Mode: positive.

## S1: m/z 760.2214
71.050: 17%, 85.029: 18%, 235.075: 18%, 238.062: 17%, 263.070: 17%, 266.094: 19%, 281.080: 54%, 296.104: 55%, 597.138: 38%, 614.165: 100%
Precursor loses C6H10O4 to 614.165. By mass alone: 85.029 C4H5O2+, 71.050 C4H7O+. No formula scored well. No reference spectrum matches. Collision energy 27.5.

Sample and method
Study organism: Houttuynia cordata
Acquired on: Q Exactive
Title: Reference metabolome of Houttuynia cordata, several tissues, redundant spectra removed
